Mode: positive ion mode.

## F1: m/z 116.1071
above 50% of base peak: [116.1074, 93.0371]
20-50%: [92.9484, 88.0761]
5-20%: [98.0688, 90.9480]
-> Losses from the precursor: C2H4 to 88.0761. By mass alone: 88.0761 C4H10NO+. Formula: undetermined. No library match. RT = 77 s

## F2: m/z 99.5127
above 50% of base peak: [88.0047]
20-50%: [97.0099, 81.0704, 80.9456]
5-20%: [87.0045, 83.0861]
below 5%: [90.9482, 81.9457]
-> Formula: undetermined. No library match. RT = 78 s

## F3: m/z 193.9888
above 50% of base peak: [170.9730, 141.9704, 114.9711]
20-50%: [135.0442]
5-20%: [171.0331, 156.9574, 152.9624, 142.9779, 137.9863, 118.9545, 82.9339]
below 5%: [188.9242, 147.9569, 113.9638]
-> Likely inorganic or metal-containing ion. RT = 77 s

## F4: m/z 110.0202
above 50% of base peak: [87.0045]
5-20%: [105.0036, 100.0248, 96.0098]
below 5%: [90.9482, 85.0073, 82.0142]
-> Probably not a sample metabolite as such: magnesium adduct ion, MgC2H4N3O+. RT = 78 s

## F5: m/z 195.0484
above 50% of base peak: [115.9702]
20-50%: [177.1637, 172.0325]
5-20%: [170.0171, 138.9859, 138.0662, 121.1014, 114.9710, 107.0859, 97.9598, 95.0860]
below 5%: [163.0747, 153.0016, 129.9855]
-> Losses from the precursor: C4H8 to 138.9859. By mass alone: 107.0859 C8H11+. Formula: undetermined. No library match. RT = 62 s

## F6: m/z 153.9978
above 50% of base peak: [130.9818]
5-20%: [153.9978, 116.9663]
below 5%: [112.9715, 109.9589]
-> Likely inorganic or metal-containing ion. RT = 73 s

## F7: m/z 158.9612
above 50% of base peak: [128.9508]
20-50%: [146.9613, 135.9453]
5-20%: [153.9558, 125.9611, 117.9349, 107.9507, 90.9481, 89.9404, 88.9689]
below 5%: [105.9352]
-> Likely inorganic or metal-containing ion. RT = 80 s

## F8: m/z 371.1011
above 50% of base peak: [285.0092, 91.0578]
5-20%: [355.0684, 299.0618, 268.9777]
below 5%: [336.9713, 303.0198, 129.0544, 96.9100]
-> Likely siloxane background ion. RT = 72 s

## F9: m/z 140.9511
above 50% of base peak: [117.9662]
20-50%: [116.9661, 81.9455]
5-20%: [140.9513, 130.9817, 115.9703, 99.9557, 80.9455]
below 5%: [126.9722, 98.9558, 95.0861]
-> Likely inorganic or metal-containing ion. RT = 77 s

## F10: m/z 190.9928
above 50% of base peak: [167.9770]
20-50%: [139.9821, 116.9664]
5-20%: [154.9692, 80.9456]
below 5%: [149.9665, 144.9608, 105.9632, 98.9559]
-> Likely inorganic or metal-containing ion. RT = 77 s

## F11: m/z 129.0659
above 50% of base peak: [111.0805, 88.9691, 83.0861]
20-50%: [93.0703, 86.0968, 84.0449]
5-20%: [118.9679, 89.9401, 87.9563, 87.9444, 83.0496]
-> Tentative composition C5H9N2O2+. RT = 64 s

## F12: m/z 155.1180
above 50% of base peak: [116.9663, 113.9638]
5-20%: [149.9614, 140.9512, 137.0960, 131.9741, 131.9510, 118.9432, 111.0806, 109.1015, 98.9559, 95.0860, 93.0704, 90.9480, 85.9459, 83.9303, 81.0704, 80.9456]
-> Tentative composition C8H15N2O+. Some main peaks are unassigned, so the spectrum may be mixed. RT = 64 s

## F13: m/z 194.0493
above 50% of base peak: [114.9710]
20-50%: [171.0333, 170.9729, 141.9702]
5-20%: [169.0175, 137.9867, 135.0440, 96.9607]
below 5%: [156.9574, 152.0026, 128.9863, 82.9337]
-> Probably not a sample metabolite as such: iron adduct ion, FeC8H14N2+. RT = 62 s

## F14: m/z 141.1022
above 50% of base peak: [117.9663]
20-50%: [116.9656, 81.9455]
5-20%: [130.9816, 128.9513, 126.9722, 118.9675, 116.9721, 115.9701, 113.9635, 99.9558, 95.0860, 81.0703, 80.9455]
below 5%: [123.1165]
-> Tentative composition C7H13N2O+. Some main peaks are unassigned, so the spectrum may be mixed. RT = 64 s

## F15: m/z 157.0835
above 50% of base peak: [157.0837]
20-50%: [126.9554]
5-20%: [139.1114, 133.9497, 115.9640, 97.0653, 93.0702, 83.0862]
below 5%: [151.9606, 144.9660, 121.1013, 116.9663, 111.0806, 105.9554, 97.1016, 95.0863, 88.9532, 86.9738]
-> Formula: undetermined. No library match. RT = 74 s

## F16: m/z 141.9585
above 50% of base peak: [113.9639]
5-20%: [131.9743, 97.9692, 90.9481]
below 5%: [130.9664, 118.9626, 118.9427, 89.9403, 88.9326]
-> Likely inorganic or metal-containing ion. RT = 60 s

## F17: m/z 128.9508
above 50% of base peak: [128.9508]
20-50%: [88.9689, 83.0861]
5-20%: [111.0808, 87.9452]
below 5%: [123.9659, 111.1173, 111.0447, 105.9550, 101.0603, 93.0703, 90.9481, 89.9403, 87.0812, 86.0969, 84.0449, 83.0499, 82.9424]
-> Formula: undetermined. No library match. RT = 81 s

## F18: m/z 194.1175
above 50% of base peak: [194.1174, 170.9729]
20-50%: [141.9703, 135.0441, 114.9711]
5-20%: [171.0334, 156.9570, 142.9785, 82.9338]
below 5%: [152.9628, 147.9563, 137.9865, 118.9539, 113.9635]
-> Tentative composition C11H16NO2+. Some main peaks are unassigned, so the spectrum may be mixed. RT = 76 s

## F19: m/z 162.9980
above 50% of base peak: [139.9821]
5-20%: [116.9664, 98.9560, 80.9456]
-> Likely inorganic or metal-containing ion. RT = 67 s

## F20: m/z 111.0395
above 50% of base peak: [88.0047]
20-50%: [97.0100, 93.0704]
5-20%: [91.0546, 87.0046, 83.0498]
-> Formula: undetermined. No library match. RT = 69 s

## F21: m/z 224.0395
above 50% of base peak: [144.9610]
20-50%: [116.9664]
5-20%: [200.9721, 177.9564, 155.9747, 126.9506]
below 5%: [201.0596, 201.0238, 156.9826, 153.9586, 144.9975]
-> Likely inorganic or metal-containing ion. RT = 68 s

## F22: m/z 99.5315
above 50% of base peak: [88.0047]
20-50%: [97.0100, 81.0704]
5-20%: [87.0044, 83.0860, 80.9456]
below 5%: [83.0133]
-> Formula: undetermined. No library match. RT = 72 s

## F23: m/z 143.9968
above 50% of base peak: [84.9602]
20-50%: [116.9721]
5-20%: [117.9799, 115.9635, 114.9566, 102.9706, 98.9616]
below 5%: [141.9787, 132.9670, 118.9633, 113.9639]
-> Likely inorganic or metal-containing ion. RT = 70 s

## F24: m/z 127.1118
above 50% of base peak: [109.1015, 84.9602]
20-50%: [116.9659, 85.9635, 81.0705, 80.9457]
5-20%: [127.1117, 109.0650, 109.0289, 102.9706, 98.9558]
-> Composition C8H15O+; not identified further. RT = 69 s

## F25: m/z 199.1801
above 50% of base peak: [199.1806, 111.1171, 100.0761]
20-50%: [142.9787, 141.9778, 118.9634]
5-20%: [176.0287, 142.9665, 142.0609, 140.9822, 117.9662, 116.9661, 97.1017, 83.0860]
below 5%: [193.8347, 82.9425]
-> By mass alone: 111.1171 C8H15+, 100.0761 C5H10NO+, 97.1017 C7H13+, 83.0860 C6H11+. Formula: undetermined. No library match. RT = 60 s

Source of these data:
Sample origin: Streptomyces albus
MS platform: Q Exactive
Preparation in this study: Grown on ISP2 agar for 6 days; extracted with butanol or methanol; analysed on a Q Exactive.
Time: 6 days
Medium: ISP2 agar
Strain: ATCC 21838
Title: Streptomyces albus ATCC 21838
